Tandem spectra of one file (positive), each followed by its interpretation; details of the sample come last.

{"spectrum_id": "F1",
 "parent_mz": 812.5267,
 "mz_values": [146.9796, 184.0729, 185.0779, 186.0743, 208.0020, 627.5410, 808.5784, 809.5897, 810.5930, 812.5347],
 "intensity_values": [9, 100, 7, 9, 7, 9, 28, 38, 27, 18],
 "ion": ["", "", "", "C6H13NNaO4+", "", "", "", "", "", ""]}
Tentative composition C45H76NNaO8P+. This ion alone may not settle the call. Confidence 0.54. Retention 626 s.

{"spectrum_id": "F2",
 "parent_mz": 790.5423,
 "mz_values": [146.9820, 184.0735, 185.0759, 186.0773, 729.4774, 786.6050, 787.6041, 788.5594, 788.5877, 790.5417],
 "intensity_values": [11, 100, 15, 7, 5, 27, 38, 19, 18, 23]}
Tentative composition C45H77NO8P+. Retention 617 s.

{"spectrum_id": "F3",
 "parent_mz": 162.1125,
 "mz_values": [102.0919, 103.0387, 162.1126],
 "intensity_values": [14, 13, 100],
 "ion": ["C5H12NO+ (C2H4O2 lost)", "C4H7O3+ (C3H9N lost)", "C7H16NO3+ precursor"]}
Composition C7H16NO3+; not identified further. Class: Organonitrogen compounds. Confidence 1.00. Retention 33 s.

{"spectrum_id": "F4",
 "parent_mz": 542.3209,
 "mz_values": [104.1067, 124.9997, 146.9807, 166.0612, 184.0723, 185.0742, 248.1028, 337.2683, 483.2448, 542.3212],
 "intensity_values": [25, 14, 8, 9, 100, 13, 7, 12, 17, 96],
 "ion": ["C5H14NO+", "", "C2H5NaO4P+", "", "", "", "", "", "C23H41NaO7P+ (C3H9N lost)", "C26H50NNaO7P+ precursor"]}
Tentative composition C26H50NNaO7P+. Confidence 0.87. Retention 446 s.

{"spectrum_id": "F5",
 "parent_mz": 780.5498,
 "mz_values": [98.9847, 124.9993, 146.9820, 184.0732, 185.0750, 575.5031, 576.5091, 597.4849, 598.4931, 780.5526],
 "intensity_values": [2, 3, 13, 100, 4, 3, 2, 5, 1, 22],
 "ion": ["", "", "C2H5NaO4P+", "", "", "", "", "", "", "C42H80NNaO8P+ precursor"]}
Tentative composition C42H80NNaO8P+. Confidence 0.62. Retention 669 s.

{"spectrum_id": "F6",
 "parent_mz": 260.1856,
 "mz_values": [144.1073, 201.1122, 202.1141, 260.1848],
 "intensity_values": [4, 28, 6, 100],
 "ion": ["", "C10H17O4+ (C3H9N lost)", "", "C13H26NO4+ precursor"]}
Tentative composition C13H26NO4+. This scan alone may not settle the call. Confidence 0.82. Retention 220 s.

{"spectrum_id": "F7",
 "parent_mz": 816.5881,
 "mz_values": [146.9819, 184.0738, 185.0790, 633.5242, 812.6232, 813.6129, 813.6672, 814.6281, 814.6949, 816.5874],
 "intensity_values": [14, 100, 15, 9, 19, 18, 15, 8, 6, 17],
 "ion": ["C2H5NaO4P+", "", "", "", "", "", "", "", "", "C46H84NNaO7P+ precursor"]}
Tentative composition C46H84NNaO7P+. This scan alone may not settle the call. Confidence 0.70. Retention 695 s.

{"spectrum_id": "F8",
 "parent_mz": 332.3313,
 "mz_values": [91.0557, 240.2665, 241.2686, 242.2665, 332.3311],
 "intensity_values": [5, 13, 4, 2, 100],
 "ion": ["", "C16H34N+ (C7H8 lost)", "", "", "C23H42N+ precursor"]}
[M]+ of C23H42N: Benzyl-dimethyl-tetradecylammonium, CCCCCCCCCCCCCC[N+](C)(C)Cc1ccccc1, or an isomer much like it. Class: Benzene and substituted derivatives. This scan alone may not settle the call. Confidence 0.90. Retention 510 s.
Candidates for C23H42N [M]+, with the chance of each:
  Benzyl-dimethyl-tetradecylammonium, CCCCCCCCCCCCCC[N+](C)(C)Cc1ccccc1 (0.90)
  none of these (0.10)

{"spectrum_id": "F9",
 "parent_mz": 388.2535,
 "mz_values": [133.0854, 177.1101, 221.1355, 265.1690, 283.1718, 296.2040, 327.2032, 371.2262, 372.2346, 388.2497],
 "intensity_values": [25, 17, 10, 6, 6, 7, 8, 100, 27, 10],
 "ion": ["C6H13O3+", "", "", "", "", "C13H30NO6+ (C3H8O3 lost)", "C14H31O8+ (C2H7NO lost)", "C16H35O9+ (NH3 lost)", "", "C16H38NO9+ precursor"]}
Likely Octaethylene glycol, OCCOCCOCCOCCOCCOCCOCCOCCO (C16H34O9, [M+NH4]+). Confidence 0.89. Retention 197 s.
Candidates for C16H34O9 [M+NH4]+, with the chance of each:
  Octaethylene glycol, OCCOCCOCCOCCOCCOCCOCCOCCO (0.89)
  none of these (0.11)

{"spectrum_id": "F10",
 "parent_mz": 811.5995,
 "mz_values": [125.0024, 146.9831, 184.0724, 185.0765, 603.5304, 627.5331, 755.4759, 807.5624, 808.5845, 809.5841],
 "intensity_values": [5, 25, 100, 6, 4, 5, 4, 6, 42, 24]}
A weak lead: PC 38:4, C46H84NO8P, [M+H]+. The selected precursor is its M+1 isotope peak. Confidence 0.69. Retention 630 s.

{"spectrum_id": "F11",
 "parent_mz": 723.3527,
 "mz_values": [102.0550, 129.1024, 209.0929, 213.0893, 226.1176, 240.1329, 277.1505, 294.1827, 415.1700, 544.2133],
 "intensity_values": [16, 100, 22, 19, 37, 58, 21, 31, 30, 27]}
Fragments with one fitting formula: 102.0550 C4H8NO2+. Retention 245 s.

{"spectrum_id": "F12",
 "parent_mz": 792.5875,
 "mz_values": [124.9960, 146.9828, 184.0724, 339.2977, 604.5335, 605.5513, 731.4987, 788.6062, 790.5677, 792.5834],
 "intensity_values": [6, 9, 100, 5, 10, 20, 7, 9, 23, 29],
 "ion": ["", "C4H4O4P+", "", "", "", "C39H73O4+", "", "", "", "C46H83NO7P+ precursor"]}
Ion C46H83NO7P+, likely [M+H]+ of C46H82NO7P; structure open. Confidence 0.81. Retention 683 s.

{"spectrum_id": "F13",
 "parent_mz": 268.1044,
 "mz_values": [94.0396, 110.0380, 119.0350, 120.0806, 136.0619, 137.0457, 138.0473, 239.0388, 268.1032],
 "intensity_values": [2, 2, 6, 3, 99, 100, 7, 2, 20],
 "ion": ["", "", "", "", "C5H6N5+ protonated adenine", "C5H5N4O+", "", "", "C10H14N5O4+ precursor"]}
Likely Adenosine, Nc1ncnc2c1ncn2C1OC(CO)C(O)C1O (C10H13N5O4, [M+H]+). Class: Purine nucleosides. Confidence 0.81. Retention 33 s.
Candidates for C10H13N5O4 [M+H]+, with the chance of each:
  Adenosine, Nc1ncnc2c1ncn2C1OC(CO)C(O)C1O (0.81)
  none of these (0.19)

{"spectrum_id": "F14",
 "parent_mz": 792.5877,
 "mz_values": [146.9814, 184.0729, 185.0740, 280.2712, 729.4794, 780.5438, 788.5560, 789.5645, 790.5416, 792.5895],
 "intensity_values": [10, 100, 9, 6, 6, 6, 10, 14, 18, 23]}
Likely the lipid PC O-38:6 (C46H82NO7P, [M+H]+). Confidence 0.82. Retention 622 s.

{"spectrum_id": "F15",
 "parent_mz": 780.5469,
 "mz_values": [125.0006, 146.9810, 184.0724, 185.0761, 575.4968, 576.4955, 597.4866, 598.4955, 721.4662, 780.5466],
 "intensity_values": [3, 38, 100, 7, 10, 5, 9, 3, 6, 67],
 "ion": ["", "C2H5NaO4P+", "", "", "", "", "", "", "", "C42H80NNaO8P+ precursor"]}
Tentative composition C42H80NNaO8P+. Confidence 0.62. Retention 605 s.

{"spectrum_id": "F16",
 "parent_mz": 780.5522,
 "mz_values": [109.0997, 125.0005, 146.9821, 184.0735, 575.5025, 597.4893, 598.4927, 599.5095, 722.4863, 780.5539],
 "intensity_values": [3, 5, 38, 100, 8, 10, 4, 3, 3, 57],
 "ion": ["", "", "C2H5NaO4P+", "", "", "", "", "", "", "C42H80NNaO8P+ precursor"]}
Tentative composition C42H80NNaO8P+. Confidence 0.62. Retention 636 s.

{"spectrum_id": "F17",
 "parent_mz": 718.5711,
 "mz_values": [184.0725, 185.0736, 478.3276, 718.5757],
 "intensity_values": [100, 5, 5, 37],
 "ion": ["", "", "C24H49NO6P+", "C40H81NO7P+ precursor"]}
Likely the lipid PC O-32:1 (C40H80NO7P, [M+H]+). Confidence 0.82. Retention 638 s.

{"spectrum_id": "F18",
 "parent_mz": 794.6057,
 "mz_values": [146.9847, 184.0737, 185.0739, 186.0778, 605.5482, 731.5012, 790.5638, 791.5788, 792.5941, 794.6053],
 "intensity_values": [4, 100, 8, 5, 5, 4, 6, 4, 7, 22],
 "ion": ["", "", "", "", "C39H73O4+", "", "", "", "", "C46H85NO7P+ precursor"]}
Tentative composition C46H85NO7P+. Confidence 0.63. Retention 687 s.

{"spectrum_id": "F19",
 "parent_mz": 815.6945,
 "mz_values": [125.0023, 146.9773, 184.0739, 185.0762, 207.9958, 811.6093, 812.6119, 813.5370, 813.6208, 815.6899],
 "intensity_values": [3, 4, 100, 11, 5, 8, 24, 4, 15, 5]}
Ion C47H96N2O6P+, likely [M+H]+ of C47H95N2O6P; structure open. This scan alone may not settle the call. Confidence 0.86. Retention 682 s.

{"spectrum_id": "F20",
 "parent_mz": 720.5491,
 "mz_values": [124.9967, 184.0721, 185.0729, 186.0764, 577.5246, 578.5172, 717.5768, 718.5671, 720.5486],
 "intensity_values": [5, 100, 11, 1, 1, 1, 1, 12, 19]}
Likely the lipid PC 31:0 (C39H78NO8P, [M+H]+). This scan alone may not settle the call. Confidence 0.72. Retention 699 s.

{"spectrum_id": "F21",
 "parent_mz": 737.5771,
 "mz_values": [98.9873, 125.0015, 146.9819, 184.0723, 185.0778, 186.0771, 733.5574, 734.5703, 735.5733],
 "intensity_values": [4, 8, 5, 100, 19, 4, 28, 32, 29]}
Tentative composition C39H82N2O8P+. This ion alone may not settle the call. Retention 630 s.

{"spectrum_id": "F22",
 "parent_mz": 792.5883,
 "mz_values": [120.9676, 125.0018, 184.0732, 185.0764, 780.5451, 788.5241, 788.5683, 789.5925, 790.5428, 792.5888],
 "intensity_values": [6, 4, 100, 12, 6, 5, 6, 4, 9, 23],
 "ion": ["C2H2O4P+", "", "", "", "", "", "", "", "", "C46H83NO7P+ precursor"]}
Tentative composition C46H83NO7P+. Confidence 0.67. Retention 653 s.

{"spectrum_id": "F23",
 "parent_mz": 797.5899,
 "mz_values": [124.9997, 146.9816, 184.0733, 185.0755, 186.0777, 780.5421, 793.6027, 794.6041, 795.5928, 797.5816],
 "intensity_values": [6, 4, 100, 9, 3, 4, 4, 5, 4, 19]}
Tentative composition C45H83NO8P+. Retention 669 s.

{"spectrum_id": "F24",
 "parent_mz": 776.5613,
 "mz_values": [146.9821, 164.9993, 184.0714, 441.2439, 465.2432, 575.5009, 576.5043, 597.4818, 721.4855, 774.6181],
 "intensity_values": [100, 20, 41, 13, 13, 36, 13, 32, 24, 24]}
Tentative composition C45H79NO7P+. Some main peaks are unassigned, so the spectrum may be mixed. Retention 626 s.

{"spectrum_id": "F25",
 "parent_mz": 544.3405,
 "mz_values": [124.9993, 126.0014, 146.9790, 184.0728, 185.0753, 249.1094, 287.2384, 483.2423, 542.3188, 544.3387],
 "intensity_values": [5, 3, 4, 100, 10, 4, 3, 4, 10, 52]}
A weak lead: LPC 20:4, C28H50NO7P, [M+H]+. Confidence 0.51. Retention 441 s.

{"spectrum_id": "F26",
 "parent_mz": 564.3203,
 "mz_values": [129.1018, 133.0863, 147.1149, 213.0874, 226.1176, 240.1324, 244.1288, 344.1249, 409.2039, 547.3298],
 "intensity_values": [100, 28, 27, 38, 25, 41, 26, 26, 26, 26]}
Unknown. Retention 227 s.

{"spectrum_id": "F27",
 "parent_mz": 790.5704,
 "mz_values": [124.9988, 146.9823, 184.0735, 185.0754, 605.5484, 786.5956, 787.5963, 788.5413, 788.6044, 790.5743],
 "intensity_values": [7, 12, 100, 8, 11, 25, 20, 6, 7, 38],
 "ion": ["", "", "", "", "C39H73O4+", "", "", "", "", "C46H81NO7P+ precursor"]}
Ion C46H81NO7P+, likely [M+H]+ of C46H80NO7P; structure open. Confidence 0.85. Retention 686 s.

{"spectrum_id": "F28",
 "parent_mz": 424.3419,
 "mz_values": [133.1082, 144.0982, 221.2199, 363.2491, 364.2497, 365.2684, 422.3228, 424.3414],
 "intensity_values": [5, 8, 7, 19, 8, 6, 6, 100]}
Tentative composition C25H46NO4+. This scan alone may not settle the call. Retention 498 s.

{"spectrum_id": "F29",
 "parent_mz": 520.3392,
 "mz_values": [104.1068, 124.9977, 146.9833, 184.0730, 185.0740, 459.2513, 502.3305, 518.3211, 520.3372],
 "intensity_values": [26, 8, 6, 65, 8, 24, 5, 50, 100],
 "ion": ["C5H14NO+", "", "C4H4O4P+", "", "", "", "C26H49NO6P+ (H2O lost)", "", "C26H51NO7P+ precursor"]}
Ion C26H51NO7P+, likely [M+H]+ of C26H50NO7P; structure open. Class: Glycerophospholipids. Confidence 0.81. Retention 452 s.

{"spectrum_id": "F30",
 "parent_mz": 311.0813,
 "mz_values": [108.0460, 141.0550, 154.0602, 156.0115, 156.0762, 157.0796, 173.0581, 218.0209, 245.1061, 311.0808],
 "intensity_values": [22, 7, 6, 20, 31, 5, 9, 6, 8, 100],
 "ion": ["", "C7H9O3+", "C6H8N3O2+", "C6H6NO2S+", "C6H10N3O2+", "", "", "", "", "C12H15N4O4S+ precursor"]}
Likely Sulfadimethoxine, COc1cc(NS(=O)(=O)c2ccc(N)cc2)nc(OC)n1 (C12H14N4O4S, [M+H]+). Confidence 0.77. Retention 278 s.
Candidates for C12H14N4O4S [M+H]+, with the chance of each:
  Sulfadimethoxine, COc1cc(NS(=O)(=O)c2ccc(N)cc2)nc(OC)n1 (0.77)
  sulphamoprine, COc1cc(OC)nc(NS(=O)(=O)c2ccc(N)cc2)n1 (0.09)
  Sulfadoxine, COc1ncnc(NS(=O)(=O)c2ccc(N)cc2)c1OC (0.05)
  none of these (0.09)

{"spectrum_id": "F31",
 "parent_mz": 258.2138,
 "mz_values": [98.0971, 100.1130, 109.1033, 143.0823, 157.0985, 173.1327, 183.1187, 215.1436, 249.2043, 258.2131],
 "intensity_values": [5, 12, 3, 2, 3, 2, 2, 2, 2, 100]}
Not annotated. Retention 237 s.

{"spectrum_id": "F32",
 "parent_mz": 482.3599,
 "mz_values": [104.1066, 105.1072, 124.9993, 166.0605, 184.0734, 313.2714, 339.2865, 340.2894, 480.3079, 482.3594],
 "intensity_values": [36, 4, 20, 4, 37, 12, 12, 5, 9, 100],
 "ion": ["C5H14NO+", "", "", "", "", "C19H37O3+", "C21H39O3+", "", "", "C24H53NO6P+ precursor"]}
Likely the lipid LPC O-16:0 (C24H52NO6P, [M+H]+). Confidence 0.72. Retention 472 s.

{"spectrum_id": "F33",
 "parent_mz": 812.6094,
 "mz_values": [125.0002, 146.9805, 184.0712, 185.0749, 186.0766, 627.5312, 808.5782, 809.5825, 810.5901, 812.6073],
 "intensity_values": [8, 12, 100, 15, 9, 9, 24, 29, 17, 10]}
Tentative composition C46H85NO8P+. The selected precursor is its M+2 isotope peak. Retention 620 s.

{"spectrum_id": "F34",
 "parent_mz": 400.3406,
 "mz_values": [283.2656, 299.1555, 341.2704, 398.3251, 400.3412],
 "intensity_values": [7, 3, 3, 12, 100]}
Tentative composition C23H46NO4+. This scan alone may not settle the call. Retention 493 s.

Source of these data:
Source: Homo sapiens
Acquired on: maXis
Preparation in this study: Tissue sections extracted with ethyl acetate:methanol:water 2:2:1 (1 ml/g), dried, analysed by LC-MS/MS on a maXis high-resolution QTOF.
This injection: material: lung tissue; clinical group: cystic fibrosis; extract: ethyl acetate:methanol:water 2:2:1
Title: Cystic Fibrosis Human lung tissue
Tags: cystic fibrosis, human tissue, lung
